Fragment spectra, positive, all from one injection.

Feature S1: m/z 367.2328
{"MZ": [59.050, 117.055, 123.846, 158.118, 195.239, 218.838, 263.082, 303.323], "h": [1000, 626, 46, 57, 55, 186, 48, 71], "annotation": ["C3H7O+", "C5H9O3+", "", "", "", "", "", ""]}
Call: Tentative composition C17H35O8+. Another ion of the same compound would help confirm this. Estimated probability 0.87. Observed at 5.2 min.

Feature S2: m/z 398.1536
{"MZ": [70.065, 103.039, 146.081, 172.097, 210.037, 221.107, 247.123, 253.079, 279.095, 398.153], "h": [19, 25, 14, 87, 92, 272, 48, 1000, 213, 231], "annotation": ["", "", "", "C8H14NO3+", "C13H8NS+", "C15H13N2+", "C17H15N2+", "C15H13N2S+", "C17H15N2S+", "precursor"]}
Call: Likely O=C(O)COCCN1CCN(C2=Nc3ccccc3Sc3ccccc32)CC1 (C21H23N3O3S, [M+H]+). Estimated probability 0.75. Observed at 4.5 min.
Possible structures for C21H23N3O3S [M+H]+ (probability): 0.75 O=C(O)COCCN1CCN(C2=Nc3ccccc3Sc3ccccc32)CC1; 0.25 not listed

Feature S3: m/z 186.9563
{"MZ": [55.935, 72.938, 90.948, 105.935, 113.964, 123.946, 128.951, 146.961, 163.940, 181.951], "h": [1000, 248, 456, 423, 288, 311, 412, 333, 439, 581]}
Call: Likely inorganic or metal-containing ion. Estimated probability 0.80. Observed at 4.4 min.

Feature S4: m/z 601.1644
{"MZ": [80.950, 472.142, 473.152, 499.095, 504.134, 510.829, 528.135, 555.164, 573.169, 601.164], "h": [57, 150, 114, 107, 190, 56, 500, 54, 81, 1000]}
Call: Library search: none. Tentative formulas, best first: C32H29N2O8S+ 0.09. Neutral losses: CO to 573.169. Observed at 6.3 min.

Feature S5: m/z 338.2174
{"MZ": [59.050, 78.045, 103.075, 115.076, 117.092, 131.070, 269.203, 278.782, 324.767], "h": [1000, 49, 174, 165, 44, 808, 44, 45, 43], "annotation": ["C3H7O+", "", "C5H11O2+", "C6H11O2+", "C6H13O2+", "C6H11O3+", "", "", ""]}
Call: Tentative composition C15H32NO7+. Estimated probability 0.75. Observed at 4.8 min.

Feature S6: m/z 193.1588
{"MZ": [55.019, 69.070, 95.086, 109.101, 119.085, 123.081, 137.096, 175.016, 175.148, 193.159], "h": [61, 347, 133, 116, 82, 89, 1000, 65, 92, 831], "annotation": ["C3H3O+", "C5H9+", "C7H11+ (C6H10O lost)", "C8H13+ (C5H8O lost)", "C9H11+ (C4H10O lost)", "C8H11O+ (C5H10 lost)", "C9H13O+ (C4H8 lost)", "", "C13H19+ (H2O lost)", "precursor"]}
Call: Tentatively Ionone, CC(=O)C=CC1C(C)=CCCC1(C)C (C13H20O, [M+H]+). Estimated probability 0.54. Observed at 6.0 min.
Possible structures for C13H20O [M+H]+ (probability): 0.54 Ionone, CC(=O)C=CC1C(C)=CCCC1(C)C; 0.06 Cycloionone, CC1=CC=C2C(C)(C)CCCC2(C)O1; 0.40 not listed

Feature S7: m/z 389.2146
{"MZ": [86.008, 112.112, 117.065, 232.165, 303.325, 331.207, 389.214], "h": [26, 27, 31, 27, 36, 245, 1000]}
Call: The ion is C17H34NaO8+. Another ion of the same compound would help confirm this. Observed at 5.2 min.

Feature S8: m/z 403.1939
{"MZ": [219.009, 219.032, 237.302, 273.167, 331.172, 331.214, 332.103, 345.187, 403.193], "h": [65, 122, 34, 155, 1000, 71, 31, 72, 810], "annotation": ["", "", "", "C12H26NaO5+", "C14H28NaO7+ (C3H4O2 lost)", "", "", "", "precursor"]}
Call: Ion C17H32NaO9+, likely [M+Na]+ of C17H32O9; structure open. Estimated probability 0.80. Observed at 5.3 min.
Possible structures for C17H32O9 [M+Na]+ (probability): 0.21 C=CCOCCOCCOCCOCCOCCOCCOCC(=O)O; 0.13 C=COCCOCCOCCOCCOCCOCCOCCC(=O)O; 0.04 C=CC(=O)OCCOCCOCCOCCOCCOCCOCCO; 0.62 not listed

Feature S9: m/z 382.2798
{"MZ": [57.034, 57.071, 59.050, 74.097, 115.075, 117.055, 268.100, 305.294, 342.901], "h": [30, 76, 309, 1000, 100, 342, 29, 27, 29], "annotation": ["", "C4H9+", "C3H7O+", "", "C6H11O2+", "C5H9O3+", "", "", ""]}
Call: Tentative composition C18H40NO7+. Estimated probability 0.71. Observed at 5.3 min.

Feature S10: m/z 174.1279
{"MZ": [88.954, 118.066, 132.081, 144.081, 145.089, 151.941, 158.097, 159.104, 169.034, 174.128], "h": [22, 119, 230, 36, 64, 29, 32, 87, 39, 1000], "annotation": ["", "C8H8N+ (C4H8 lost)", "C9H10N+ (C3H6 lost)", "C10H10N+ (C2H6 lost)", "C10H11N+•", "", "C11H12N+ (CH4 lost)", "C11H13N+•", "", "precursor"]}
Call: [M+H]+ of C12H15N; probably 2,2,4-Trimethyl-1,2-dihydroquinoline, CC1=CC(C)(C)Nc2ccccc21 or a near isomer. Estimated probability 0.71. Observed at 6.7 min.
Possible structures for C12H15N [M+H]+ (probability): 0.46 2,2,4-Trimethyl-1,2-dihydroquinoline, CC1=CC(C)(C)Nc2ccccc21; 0.54 not listed

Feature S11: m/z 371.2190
{"MZ": [61.077, 87.056, 91.058, 106.065, 192.113, 199.123, 218.036, 225.102, 285.171, 311.149], "h": [383, 83, 91, 1000, 188, 757, 181, 147, 604, 88], "annotation": ["C2H9N2+", "C3H7N2O+", "", "C7H8N+", "C10H14N3O+", "C13H15N2+", "", "C14H13N2O+", "C16H21N4O+ (C3H6N2O lost)", ""]}
Call: Tentatively CN(C)NC(=O)Nc1ccc(Cc2ccc(NC(=O)NN(C)C)cc2)cc1 (C19H26N6O2, [M+H]+). Likely class: Benzene and substituted derivatives. Estimated probability 0.54. Observed at 6.4 min.
Possible structures for C19H26N6O2 [M+H]+ (probability): 0.54 CN(C)NC(=O)Nc1ccc(Cc2ccc(NC(=O)NN(C)C)cc2)cc1; 0.05 CN(C)NC(=O)Nc1ccccc1Cc1ccccc1NC(=O)NN(C)C; 0.41 not listed

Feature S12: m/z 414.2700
{"MZ": [59.050, 103.039, 119.070, 147.065, 303.321], "h": [164, 1000, 84, 188, 59], "annotation": ["C3H7O+", "C4H7O3+", "C5H11O3+", "C6H11O4+", ""]}
Call: Tentative composition C18H40NO9+. Estimated probability 0.81. Observed at 4.7 min.

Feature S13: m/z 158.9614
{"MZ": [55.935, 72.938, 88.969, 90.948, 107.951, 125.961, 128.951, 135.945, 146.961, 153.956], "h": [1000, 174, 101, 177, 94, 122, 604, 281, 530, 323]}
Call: Likely inorganic or metal-containing ion. Estimated probability 0.80. Observed at 5.1 min.

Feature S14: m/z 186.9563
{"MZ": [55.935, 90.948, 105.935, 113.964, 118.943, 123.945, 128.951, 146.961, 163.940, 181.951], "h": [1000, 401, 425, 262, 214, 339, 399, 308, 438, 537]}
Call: Likely inorganic or metal-containing ion. Estimated probability 0.80. Observed at 5.4 min.

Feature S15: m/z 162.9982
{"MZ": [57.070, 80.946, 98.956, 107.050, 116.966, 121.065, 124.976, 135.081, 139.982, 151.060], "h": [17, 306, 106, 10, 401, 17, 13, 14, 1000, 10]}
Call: Likely inorganic or metal-containing ion. Estimated probability 0.80. Observed at 5.2 min.

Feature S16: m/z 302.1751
{"MZ": [56.050, 74.061, 107.050, 109.030, 135.080, 168.102, 218.167, 218.194, 267.137, 302.174], "h": [90, 195, 95, 16, 1000, 23, 48, 49, 89, 233], "annotation": ["C3H6N+", "C3H8NO+", "C7H7O+", "", "C9H11O+", "", "", "", "", "precursor"]}
Call: Tentatively 4-[2-[4-(3-amino-2-hydroxypropoxy)phenyl]propan-2-yl]phenol, CC(C)(c1ccc(O)cc1)c1ccc(OCC(O)CN)cc1 (C18H23NO3, [M+H]+). Estimated probability 0.59. Observed at 4.6 min.
Possible structures (probability): 0.59 4-[2-[4-(3-amino-2-hydroxypropoxy)phenyl]propan-2-yl]phenol, CC(C)(c1ccc(O)cc1)c1ccc(OCC(O)CN)cc1 as [M+H]+; 0.03 4-[2-[4-(oxiran-2-ylmethoxy)phenyl]propan-2-yl]phenol, CC(C)(c1ccc(O)cc1)c1ccc(OCC2CO2)cc1 as [M+NH4]+; 0.38 not listed

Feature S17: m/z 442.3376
{"MZ": [54.035, 57.034, 59.050, 74.097, 117.091, 152.158, 175.134, 176.815, 218.272], "h": [29, 73, 1000, 35, 243, 34, 51, 38, 205], "annotation": ["", "C3H5O+", "C3H7O+", "", "C6H13O2+", "", "C9H19O3+", "", ""]}
Call: Likely PPG (7), CC(O)COC(C)COC(C)COC(C)COC(C)COC(C)COC(C)CO (C21H44O8, [M+NH4]+). Estimated probability 0.82. Observed at 6.3 min.
Possible structures for C21H44O8 [M+NH4]+ (probability): 0.82 PPG (7), CC(O)COC(C)COC(C)COC(C)COC(C)COC(C)COC(C)CO; 0.03 CC(O)COCC(C)OCC(C)OCC(C)OCC(C)OCC(C)OCC(C)O; 0.15 not listed

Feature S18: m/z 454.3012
{"MZ": [57.034, 59.050, 74.097, 85.065, 103.076, 115.076, 131.070, 222.139, 303.339, 422.728], "h": [38, 1000, 46, 39, 168, 98, 677, 81, 38, 40], "annotation": ["", "C3H7O+", "", "", "C5H11O2+", "C6H11O2+", "C6H11O3+", "", "", ""]}
Call: Tentative composition C21H44NO9+. Estimated probability 0.64. Observed at 6.7 min.

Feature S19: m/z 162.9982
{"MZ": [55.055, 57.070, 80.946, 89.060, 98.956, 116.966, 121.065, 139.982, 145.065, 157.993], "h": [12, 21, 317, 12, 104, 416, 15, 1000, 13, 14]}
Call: Likely inorganic or metal-containing ion. Estimated probability 0.80. Observed at 4.5 min.

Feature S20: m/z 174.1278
{"MZ": [89.005, 118.066, 118.074, 132.081, 144.081, 145.089, 146.096, 158.097, 159.105, 174.128], "h": [19, 103, 20, 270, 37, 41, 22, 32, 47, 1000], "annotation": ["", "C8H8N+ (C4H8 lost)", "", "C9H10N+ (C3H6 lost)", "C10H10N+ (C2H6 lost)", "C10H11N+•", "C10H12N+ (C2H4 lost)", "C11H12N+ (CH4 lost)", "C11H13N+•", "precursor"]}
Call: [M+H]+ of C12H15N; probably 2,2,4-Trimethyl-1,2-dihydroquinoline, CC1=CC(C)(C)Nc2ccccc21 or a near isomer. Estimated probability 0.72. Observed at 6.0 min.
Possible structures for C12H15N [M+H]+ (probability): 0.47 2,2,4-Trimethyl-1,2-dihydroquinoline, CC1=CC(C)(C)Nc2ccccc21; 0.53 not listed

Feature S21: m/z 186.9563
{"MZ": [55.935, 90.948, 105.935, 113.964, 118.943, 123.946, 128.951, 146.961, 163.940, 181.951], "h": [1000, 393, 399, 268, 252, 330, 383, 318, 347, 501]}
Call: Likely inorganic or metal-containing ion. Estimated probability 0.80. Observed at 6.1 min.

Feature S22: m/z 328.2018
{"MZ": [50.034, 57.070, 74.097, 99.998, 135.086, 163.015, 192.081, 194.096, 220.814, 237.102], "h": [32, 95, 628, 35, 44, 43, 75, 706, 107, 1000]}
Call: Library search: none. Tentative formulas, best first: C19H26N3O2+ 0.40. Small ions: 74.097 C4H12N+, 57.070 C4H9+. Observed at 4.6 min.

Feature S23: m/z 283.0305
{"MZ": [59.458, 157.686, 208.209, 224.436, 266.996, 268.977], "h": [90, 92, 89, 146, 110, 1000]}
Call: Likely inorganic or metal-containing ion. A better scan would help confirm this. Estimated probability 0.78. Observed at 4.4 min.

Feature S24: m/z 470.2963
{"MZ": [57.034, 59.050, 75.005, 87.045, 103.076, 131.070, 217.823, 303.326], "h": [65, 1000, 64, 138, 110, 667, 376, 127], "annotation": ["C3H5O+", "C3H7O+", "", "C4H7O2+", "C5H11O2+", "C6H11O3+", "", ""]}
Call: Ion C21H44NO10+, likely [M+NH4]+ of C21H40O10; structure open. Estimated probability 0.79. Observed at 6.5 min.

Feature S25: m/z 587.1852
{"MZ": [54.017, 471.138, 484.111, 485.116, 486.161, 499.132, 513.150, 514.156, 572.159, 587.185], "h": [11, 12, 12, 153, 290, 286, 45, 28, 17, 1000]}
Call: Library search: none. Tentative formulas, best first: C26H32N2NaO12+ 0.51; C32H31N2O7S+ 0.40. Top candidate: [M+Na]+ of C26H32N2O12. Under C26H32N2NaO12+: peaks explained: 499.132 C22H24N2NaO10+, 486.161 C21H28NO12+, 485.116 C21H22N2NaO10+. Observed at 6.8 min.

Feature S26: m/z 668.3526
{"MZ": [56.989, 59.050, 61.976, 89.060, 109.098, 123.011, 141.021, 167.037, 211.065, 323.029], "h": [32, 34, 32, 195, 28, 1000, 77, 116, 31, 36], "annotation": ["", "", "", "C4H9O2+", "", "C3H7O3S+", "C3H9O4S+", "C5H11O4S+", "", ""]}
Call: Ion C27H58NO15S+, likely [M+NH4]+ of C27H54O15S; structure open. Estimated probability 0.88. Observed at 5.6 min.
Possible structures for C27H54O15S [M+NH4]+ (probability): 0.16 CC(C)(C)OC(=O)COCCOCCOCCOCCOCCOCCOCCOCCOCCOCCOS(C)(=O)=O (in silico); 0.03 COS(=O)(=O)CCOCCOCCOCCOCCOCCOCCOCCOCCOCCOCC(=O)OC(C)(C)C (in silico); 0.81 not listed

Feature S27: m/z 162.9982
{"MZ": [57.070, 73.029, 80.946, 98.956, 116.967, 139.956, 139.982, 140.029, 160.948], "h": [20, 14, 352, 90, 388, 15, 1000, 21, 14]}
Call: Likely inorganic or metal-containing ion. Estimated probability 0.80. Observed at 5.8 min.

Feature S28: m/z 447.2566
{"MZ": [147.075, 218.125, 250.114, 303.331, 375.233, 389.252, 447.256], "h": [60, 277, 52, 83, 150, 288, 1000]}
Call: The ion is C20H40NaO9+. A better scan would help confirm this. Observed at 5.9 min.

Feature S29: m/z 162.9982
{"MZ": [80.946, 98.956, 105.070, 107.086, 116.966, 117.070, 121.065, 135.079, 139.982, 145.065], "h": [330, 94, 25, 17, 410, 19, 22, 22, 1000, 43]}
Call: Likely inorganic or metal-containing ion. Estimated probability 0.80. Observed at 6.5 min.

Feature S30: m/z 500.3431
{"MZ": [57.034, 59.050, 117.055, 117.091, 175.097, 175.133, 206.067, 303.334, 323.246, 487.732], "h": [49, 1000, 495, 167, 20, 27, 20, 31, 18, 19], "annotation": ["C3H5O+", "C3H7O+", "C5H9O3+", "C6H13O2+", "", "", "", "", "", ""]}
Call: Ion C23H50NO10+, likely [M+NH4]+ of C23H46O10; structure open. Estimated probability 0.85. Observed at 6.7 min.
Possible structures for C23H46O10 [M+NH4]+ (probability): 0.14 CC(O)COC(C)COC(C)COC(C)COC(C)COC(C)COC(C)COCC(=O)O (in silico); 0.04 CC(CO)OCC(C)OCC(C)OCC(C)OCC(C)OCC(C)OCC(C)OCC(=O)O (in silico); 0.82 not listed

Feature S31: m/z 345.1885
{"MZ": [90.927, 93.898, 218.268, 229.088, 273.133, 273.167, 303.323, 341.097, 345.188], "h": [23, 19, 127, 20, 39, 805, 25, 32, 1000], "annotation": ["", "", "", "", "", "C12H26NaO5+ (C3H4O2 lost)", "", "", "precursor"]}
Call: Tentative composition C15H30NaO7+. A better scan would help confirm this. Estimated probability 0.71. Observed at 4.8 min.
Possible structures for C15H30O7 [M+Na]+ (probability): 0.10 CC(O)COC(C)COC(C)COC(C)COC(C)C(=O)O (in silico); 0.03 CC(O)COC(C)COC(C)COC(C)COCCC(=O)O; 0.87 not listed

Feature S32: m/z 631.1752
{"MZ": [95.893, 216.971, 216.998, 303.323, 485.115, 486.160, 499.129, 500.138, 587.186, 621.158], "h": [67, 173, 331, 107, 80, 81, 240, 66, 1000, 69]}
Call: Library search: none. Tentative formulas, best first: C27H32N2NaO14+ 0.48. Neutral losses: CO2 to 587.186. Observed at 6.6 min.

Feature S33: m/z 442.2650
{"MZ": [59.050, 74.097, 117.055, 118.873, 131.070, 175.096, 218.061, 267.965, 303.338], "h": [921, 39, 1000, 30, 38, 33, 118, 31, 47], "annotation": ["C3H7O+", "", "C5H9O3+", "", "", "", "", "", ""]}
Call: Ion C19H40NO10+, likely [M+NH4]+ of C19H36O10; structure open. Likely class: Carboxylic acids and derivatives. Estimated probability 0.82. Observed at 5.6 min.
Possible structures for C19H36O10 [M+NH4]+ (probability): 0.13 COC(=O)COCCOCCOCCOCCOCCOCC(=O)OC(C)(C)C; 0.87 not listed

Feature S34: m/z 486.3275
{"MZ": [59.050, 74.097, 103.039, 117.054, 117.091, 246.058, 357.100], "h": [352, 48, 1000, 198, 49, 49, 55], "annotation": ["C3H7O+", "", "C4H7O3+", "C5H9O3+", "C6H13O2+", "", ""]}
Call: Ion C22H48NO10+, likely [M+NH4]+ of C22H44O10; structure open. Estimated probability 0.88. Observed at 6.1 min.
Possible structures for C22H44O10 [M+NH4]+ (probability): 0.22 COCCOCCOCCOCCOCCOCCOCCOCCC(=O)OC(C)(C)C; 0.07 CCOCCOCCOCCOCCOCCOCCOCCOCC(=O)OC(C)(C)C; 0.03 COCCOCCCOCCOCCOCCOCCOCCOCC(=O)OC(C)(C)C (in silico); 0.68 not listed

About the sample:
Source given for the study: environmental samples
Instrument: Q Exactive HF
Preparation in this study: Solid phase extraction of river water on C18, HLB or PPL cartridges; analysis by LC-MS/MS on a Q Exactive HF.
Material: river water dissolved organic matter
Extract: C18 solid phase extraction
Project: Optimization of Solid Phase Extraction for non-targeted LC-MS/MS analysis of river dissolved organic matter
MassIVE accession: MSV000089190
